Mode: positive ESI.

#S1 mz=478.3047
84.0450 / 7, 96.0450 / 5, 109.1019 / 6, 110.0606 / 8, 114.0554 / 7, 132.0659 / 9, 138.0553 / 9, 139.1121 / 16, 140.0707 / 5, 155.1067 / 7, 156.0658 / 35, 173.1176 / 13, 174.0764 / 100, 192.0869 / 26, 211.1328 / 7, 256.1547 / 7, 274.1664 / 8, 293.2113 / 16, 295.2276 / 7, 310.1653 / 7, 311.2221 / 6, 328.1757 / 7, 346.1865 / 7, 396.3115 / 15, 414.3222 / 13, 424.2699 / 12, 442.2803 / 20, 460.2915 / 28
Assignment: Low-mass fragments fit 139.1121 C9H15O+, 138.0553 C7H8NO2+, 132.0659 C5H10NO3+, 114.0554 C5H8NO2+, 110.0606 C6H8NO+, 109.1019 C8H13+, 84.0450 C4H6NO+. No confident formula. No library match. tR 5.4 min.

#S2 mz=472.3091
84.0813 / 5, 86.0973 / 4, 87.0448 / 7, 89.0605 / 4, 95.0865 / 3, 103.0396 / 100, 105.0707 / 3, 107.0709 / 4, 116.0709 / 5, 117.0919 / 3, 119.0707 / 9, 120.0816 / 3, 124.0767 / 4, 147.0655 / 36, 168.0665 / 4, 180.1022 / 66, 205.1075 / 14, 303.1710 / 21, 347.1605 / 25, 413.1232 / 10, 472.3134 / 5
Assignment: Best ion formula, uncertain: C21H46NO10+. tR 5.4 min.
Fragment ions: m/z 472.3134 C21H46NO10+ (precursor) | m/z 205.1075 C9H17O5+ | m/z 180.1022 C10H14NO2+ | m/z 147.0655 C6H11O4+ | m/z 119.0707 C5H11O3+ | m/z 103.0396 C4H7O3+ | m/z 89.0605 C4H9O2+ | m/z 87.0448 C4H7O2+

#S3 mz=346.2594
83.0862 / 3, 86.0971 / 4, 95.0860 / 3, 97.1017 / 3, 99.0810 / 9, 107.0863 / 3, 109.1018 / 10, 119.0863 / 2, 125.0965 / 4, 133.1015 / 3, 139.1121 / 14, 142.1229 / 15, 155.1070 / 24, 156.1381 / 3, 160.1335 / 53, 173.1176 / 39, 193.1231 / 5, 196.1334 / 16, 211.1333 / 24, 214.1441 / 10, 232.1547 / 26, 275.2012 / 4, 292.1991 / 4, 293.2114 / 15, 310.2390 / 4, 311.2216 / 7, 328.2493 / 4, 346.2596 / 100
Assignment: Ion C18H36NO5+, likely [M+H]+ of C18H35NO5; structure open. tR 5.5 min.
Fragment ions: m/z 346.2596 C18H36NO5+ (precursor) | m/z 328.2493 C18H34NO4+ loss of H2O | m/z 311.2216 C18H31O4+ loss of H2O + NH3 | m/z 310.2390 C18H32NO3+ loss of 2 H2O | m/z 293.2114 C18H29O3+ loss of 2 H2O + NH3 | m/z 275.2012 C18H27O2+ loss of H9NO3 | m/z 232.1547 C11H22NO4+ loss of C7H14O | m/z 214.1441 C11H20NO3+ loss of C7H16O2 | m/z 173.1176 C9H17O3+ loss of C9H19NO2 | m/z 160.1335 C8H18NO2+ loss of C10H18O3 | m/z 156.1381 C9H18NO+ loss of C9H18O4 | m/z 155.1070 C9H15O2+ loss of C9H21NO3 | m/z 142.1229 C8H16NO+ | m/z 139.1121 C9H15O+ | m/z 133.1015 C10H13+ | m/z 125.0965 C8H13O+ | m/z 119.0863 C9H11+ | m/z 109.1018 C8H13+ | m/z 107.0863 C8H11+ | m/z 99.0810 C6H11O+ | m/z 97.1017 C7H13+ | m/z 95.0860 C7H11+ | m/z 86.0971 C5H12N+ | m/z 83.0862 C6H11+

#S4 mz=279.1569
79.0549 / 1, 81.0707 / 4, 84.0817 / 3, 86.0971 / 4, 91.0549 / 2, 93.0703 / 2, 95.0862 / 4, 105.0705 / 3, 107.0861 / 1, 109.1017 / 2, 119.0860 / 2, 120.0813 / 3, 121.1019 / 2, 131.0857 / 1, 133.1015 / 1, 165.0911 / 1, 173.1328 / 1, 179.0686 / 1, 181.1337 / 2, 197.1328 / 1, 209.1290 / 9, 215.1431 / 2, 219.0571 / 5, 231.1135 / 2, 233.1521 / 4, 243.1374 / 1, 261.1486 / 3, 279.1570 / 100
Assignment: Losses from the precursor: CH2O2 to 233.1521. Low-mass fragments fit 121.1019 C9H13+, 120.0813 C8H10N+, 109.1017 C8H13+, 107.0861 C8H11+, 95.0862 C7H11+, 93.0703 C7H9+, 86.0971 C5H12N+, 84.0817 C5H10N+, 81.0707 C6H9+, 79.0549 C6H7+. No confident formula. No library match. tR 5.5 min.

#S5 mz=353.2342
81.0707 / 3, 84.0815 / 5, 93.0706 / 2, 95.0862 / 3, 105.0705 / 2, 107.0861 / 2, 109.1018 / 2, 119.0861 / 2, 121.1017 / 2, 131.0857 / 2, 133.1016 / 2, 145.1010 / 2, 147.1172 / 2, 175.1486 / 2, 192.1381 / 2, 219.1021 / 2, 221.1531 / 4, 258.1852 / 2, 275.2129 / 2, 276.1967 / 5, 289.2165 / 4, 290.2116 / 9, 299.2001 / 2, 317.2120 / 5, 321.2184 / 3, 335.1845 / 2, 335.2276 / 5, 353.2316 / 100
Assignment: Low-mass fragments fit 147.1172 C11H15+, 145.1010 C11H13+, 133.1016 C10H13+, 131.0857 C10H11+, 121.1017 C9H13+, 119.0861 C9H11+, 109.1018 C8H13+, 107.0861 C8H11+, 105.0705 C8H9+, 95.0862 C7H11+, 93.0706 C7H9+, 84.0815 C5H10N+, 81.0707 C6H9+. No confident formula. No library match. tR 5.5 min.

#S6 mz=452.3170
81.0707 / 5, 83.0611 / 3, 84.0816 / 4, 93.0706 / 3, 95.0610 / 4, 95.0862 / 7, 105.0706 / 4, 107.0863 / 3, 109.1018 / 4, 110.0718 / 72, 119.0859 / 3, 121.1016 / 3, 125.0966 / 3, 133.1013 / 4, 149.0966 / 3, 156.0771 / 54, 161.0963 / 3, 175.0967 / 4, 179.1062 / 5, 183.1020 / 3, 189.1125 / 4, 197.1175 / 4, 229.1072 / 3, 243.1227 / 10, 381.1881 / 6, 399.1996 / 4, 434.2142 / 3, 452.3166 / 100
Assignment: Low-mass fragments fit 156.0771 C6H10N3O2+, 133.1013 C10H13+, 109.1018 C8H13+, 105.0706 C8H9+, 95.0862 C7H11+, 95.0610 C5H7N2+, 84.0816 C5H10N+, 81.0707 C6H9+. No confident formula. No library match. tR 5.5 min.

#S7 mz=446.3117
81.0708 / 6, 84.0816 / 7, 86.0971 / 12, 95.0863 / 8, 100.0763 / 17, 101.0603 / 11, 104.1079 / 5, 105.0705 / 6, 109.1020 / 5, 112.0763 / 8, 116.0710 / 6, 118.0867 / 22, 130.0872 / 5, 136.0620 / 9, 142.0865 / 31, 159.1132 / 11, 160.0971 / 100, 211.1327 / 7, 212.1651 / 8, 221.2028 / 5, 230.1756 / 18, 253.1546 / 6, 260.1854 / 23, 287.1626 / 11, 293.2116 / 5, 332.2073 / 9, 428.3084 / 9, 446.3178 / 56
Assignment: Tentative formulas, best first: C23H44NO7+ (83% of fragment height). Under C23H44NO7+: fragments: 332.2073 C16H30NO6+, 260.1854 C13H26NO4+, 230.1756 C12H24NO3+, 212.1651 C12H22NO2+, 211.1327 C12H19O3+, 160.0971 C7H14NO3+, 142.0865 C7H12NO2+, 130.0872 C6H12NO2+, 118.0867 C5H12NO2+, 116.0710 C5H10NO2+, 112.0763 C6H10NO+, 109.1020 C8H13+, 105.0705 C8H9+, 104.1079 C5H14NO+, 101.0603 C5H9O2+, 100.0763 C5H10NO+, 95.0863 C7H11+, 86.0971 C5H12N+, 84.0816 C5H10N+, 81.0708 C6H9+. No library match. tR 5.5 min.

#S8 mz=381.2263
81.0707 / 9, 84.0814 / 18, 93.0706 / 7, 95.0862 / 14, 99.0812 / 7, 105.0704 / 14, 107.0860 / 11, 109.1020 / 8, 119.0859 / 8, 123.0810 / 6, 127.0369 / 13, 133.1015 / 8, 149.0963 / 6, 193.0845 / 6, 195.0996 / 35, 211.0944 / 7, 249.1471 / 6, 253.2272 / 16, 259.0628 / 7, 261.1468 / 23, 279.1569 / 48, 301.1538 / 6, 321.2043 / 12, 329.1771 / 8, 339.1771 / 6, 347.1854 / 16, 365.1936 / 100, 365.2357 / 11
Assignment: Losses from the precursor: C2H4O2 to 321.2043. Low-mass fragments fit 133.1015 C10H13+, 123.0810 C8H11O+, 119.0859 C9H11+, 109.1020 C8H13+, 107.0860 C8H11+, 105.0704 C8H9+, 99.0812 C6H11O+, 95.0862 C7H11+, 93.0706 C7H9+, 84.0814 C5H10N+, 81.0707 C6H9+. No confident formula. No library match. tR 5.6 min.

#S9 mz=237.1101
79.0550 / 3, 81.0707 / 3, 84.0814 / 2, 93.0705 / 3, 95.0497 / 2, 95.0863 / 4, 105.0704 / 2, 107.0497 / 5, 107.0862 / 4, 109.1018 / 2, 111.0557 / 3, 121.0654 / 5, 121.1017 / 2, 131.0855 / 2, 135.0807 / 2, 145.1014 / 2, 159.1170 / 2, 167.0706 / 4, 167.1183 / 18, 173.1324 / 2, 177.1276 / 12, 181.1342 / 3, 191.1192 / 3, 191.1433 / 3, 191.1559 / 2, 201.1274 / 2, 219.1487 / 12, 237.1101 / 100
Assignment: Low-mass fragments fit 121.1017 C9H13+, 109.1018 C8H13+, 107.0862 C8H11+, 95.0863 C7H11+, 95.0497 C6H7O+, 93.0705 C7H9+, 84.0814 C5H10N+, 81.0707 C6H9+, 79.0550 C6H7+. No confident formula. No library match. tR 5.6 min.

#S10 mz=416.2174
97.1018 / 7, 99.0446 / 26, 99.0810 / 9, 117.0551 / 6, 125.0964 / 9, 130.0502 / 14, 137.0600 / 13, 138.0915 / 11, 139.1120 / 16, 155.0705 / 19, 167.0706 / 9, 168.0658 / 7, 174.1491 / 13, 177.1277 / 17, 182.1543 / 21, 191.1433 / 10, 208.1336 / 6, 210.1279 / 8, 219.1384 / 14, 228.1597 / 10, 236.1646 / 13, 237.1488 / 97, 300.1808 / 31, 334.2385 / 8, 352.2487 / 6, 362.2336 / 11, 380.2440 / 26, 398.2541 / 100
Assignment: Low-mass fragments fit 139.1120 C9H15O+, 130.0502 C5H8NO3+, 125.0964 C8H13O+, 117.0551 C5H9O3+, 99.0810 C6H11O+, 99.0446 C5H7O2+, 97.1018 C7H13+. No confident formula. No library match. tR 5.7 min.

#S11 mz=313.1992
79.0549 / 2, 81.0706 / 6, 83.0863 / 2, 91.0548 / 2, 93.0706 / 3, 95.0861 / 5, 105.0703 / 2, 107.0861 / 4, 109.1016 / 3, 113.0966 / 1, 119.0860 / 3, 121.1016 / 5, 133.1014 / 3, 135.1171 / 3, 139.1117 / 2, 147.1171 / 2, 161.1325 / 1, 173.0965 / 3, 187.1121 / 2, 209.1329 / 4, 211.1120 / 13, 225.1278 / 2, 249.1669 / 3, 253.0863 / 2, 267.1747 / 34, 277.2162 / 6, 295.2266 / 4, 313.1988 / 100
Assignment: Low-mass fragments fit 147.1171 C11H15+, 135.1171 C10H15+, 133.1014 C10H13+, 121.1016 C9H13+, 119.0860 C9H11+, 109.1016 C8H13+, 107.0861 C8H11+, 105.0703 C8H9+, 95.0861 C7H11+, 93.0706 C7H9+, 91.0548 C7H7+, 83.0863 C6H11+, 81.0706 C6H9+. No confident formula. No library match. tR 5.7 min.

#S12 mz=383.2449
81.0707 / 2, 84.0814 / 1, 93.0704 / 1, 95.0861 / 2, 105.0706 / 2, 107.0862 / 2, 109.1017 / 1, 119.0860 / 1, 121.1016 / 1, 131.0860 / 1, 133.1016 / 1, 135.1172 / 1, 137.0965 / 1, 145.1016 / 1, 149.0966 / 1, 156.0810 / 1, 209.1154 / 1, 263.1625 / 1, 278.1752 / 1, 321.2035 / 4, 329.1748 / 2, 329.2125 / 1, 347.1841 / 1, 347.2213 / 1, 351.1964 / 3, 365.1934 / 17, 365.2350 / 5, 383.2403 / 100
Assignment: Losses from the precursor: H2O to 365.2350. Low-mass fragments fit 156.0810 C11H10N+, 149.0966 C10H13O+, 145.1016 C11H13+, 137.0965 C9H13O+, 135.1172 C10H15+, 133.1016 C10H13+, 131.0860 C10H11+, 121.1016 C9H13+, 119.0860 C9H11+, 109.1017 C8H13+, 107.0862 C8H11+, 105.0706 C8H9+, 95.0861 C7H11+, 93.0704 C7H9+, 84.0814 C5H10N+, 81.0707 C6H9+. No confident formula. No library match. tR 5.8 min.

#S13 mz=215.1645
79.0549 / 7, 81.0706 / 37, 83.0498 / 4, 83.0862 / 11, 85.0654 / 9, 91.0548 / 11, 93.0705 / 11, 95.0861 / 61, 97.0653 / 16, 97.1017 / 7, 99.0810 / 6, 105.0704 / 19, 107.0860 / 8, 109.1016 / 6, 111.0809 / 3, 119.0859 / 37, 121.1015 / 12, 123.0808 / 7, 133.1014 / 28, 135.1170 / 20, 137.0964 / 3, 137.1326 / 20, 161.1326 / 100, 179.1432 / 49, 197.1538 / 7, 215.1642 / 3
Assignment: Ion C12H23O3+, likely [M+H]+ of C12H22O3; structure open. tR 5.9 min.
Fragment ions: m/z 215.1642 C12H23O3+ (precursor) | m/z 197.1538 C12H21O2+ loss of H2O | m/z 179.1432 C12H19O+ loss of 2 H2O | m/z 161.1326 C12H17+ loss of 3 H2O | m/z 137.1326 C10H17+ loss of C2H6O3 | m/z 135.1170 C10H15+ loss of C2H8O3 | m/z 133.1014 C10H13+ loss of C2H10O3 | m/z 121.1015 C9H13+ loss of C3H10O3 | m/z 119.0859 C9H11+ loss of C3H12O3 | m/z 109.1016 C8H13+ loss of C4H10O3 | m/z 107.0860 C8H11+ loss of C4H12O3 | m/z 105.0704 C8H9+ loss of C4H14O3 | m/z 99.0810 C6H11O+ loss of C6H12O2 | m/z 97.1017 C7H13+ loss of C5H10O3 | m/z 97.0653 C6H9O+ loss of C6H14O2 | m/z 95.0861 C7H11+ loss of C5H12O3 | m/z 93.0705 C7H9+ loss of C5H14O3 | m/z 91.0548 C7H7+ loss of C5H16O3 | m/z 85.0654 C5H9O+ loss of C7H14O2 | m/z 83.0862 C6H11+ loss of C6H12O3 | m/z 81.0706 C6H9+ loss of C6H14O3 | m/z 79.0549 C6H7+ loss of C6H16O3

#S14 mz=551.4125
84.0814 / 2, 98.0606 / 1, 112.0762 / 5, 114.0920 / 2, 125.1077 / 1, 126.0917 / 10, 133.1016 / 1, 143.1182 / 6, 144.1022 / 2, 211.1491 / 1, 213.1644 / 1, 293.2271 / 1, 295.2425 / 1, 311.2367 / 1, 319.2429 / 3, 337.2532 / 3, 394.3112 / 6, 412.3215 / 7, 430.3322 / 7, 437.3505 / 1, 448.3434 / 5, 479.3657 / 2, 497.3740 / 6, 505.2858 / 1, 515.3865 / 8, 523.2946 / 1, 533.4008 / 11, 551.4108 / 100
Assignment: Losses from the precursor: H2O to 533.4008. Low-mass fragments fit 144.1022 C7H14NO2+, 143.1182 C7H15N2O+, 133.1016 C10H13+, 126.0917 C7H12NO+, 125.1077 C7H13N2+, 114.0920 C6H12NO+, 112.0762 C6H10NO+, 98.0606 C5H8NO+, 84.0814 C5H10N+. No confident formula. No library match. tR 6.0 min.

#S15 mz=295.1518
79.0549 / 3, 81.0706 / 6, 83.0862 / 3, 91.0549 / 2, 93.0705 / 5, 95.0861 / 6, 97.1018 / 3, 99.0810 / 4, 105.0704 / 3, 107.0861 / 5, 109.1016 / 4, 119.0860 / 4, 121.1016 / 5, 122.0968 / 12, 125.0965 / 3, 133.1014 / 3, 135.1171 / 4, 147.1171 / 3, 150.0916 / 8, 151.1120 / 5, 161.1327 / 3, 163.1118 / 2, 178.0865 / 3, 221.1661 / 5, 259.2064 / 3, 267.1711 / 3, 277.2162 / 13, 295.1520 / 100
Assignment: Low-mass fragments fit 151.1120 C10H15O+, 135.1171 C10H15+, 133.1014 C10H13+, 125.0965 C8H13O+, 122.0968 C8H12N+, 121.1016 C9H13+, 119.0860 C9H11+, 109.1016 C8H13+, 107.0861 C8H11+, 105.0704 C8H9+, 99.0810 C6H11O+, 97.1018 C7H13+, 95.0861 C7H11+, 93.0705 C7H9+, 91.0549 C7H7+, 83.0862 C6H11+, 81.0706 C6H9+, 79.0549 C6H7+. No confident formula. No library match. tR 6.1 min.

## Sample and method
Organism: Mus musculus
Acquired on: Q Exactive
Preparation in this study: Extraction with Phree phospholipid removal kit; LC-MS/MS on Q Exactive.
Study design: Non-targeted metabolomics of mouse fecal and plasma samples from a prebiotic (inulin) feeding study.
Material: feces
Extract: Phree phospholipid removal kit
Treatment: inulin prebiotic
Title: Plasma and Fecal Samples
Tags: metabolomics, plasma
Accession: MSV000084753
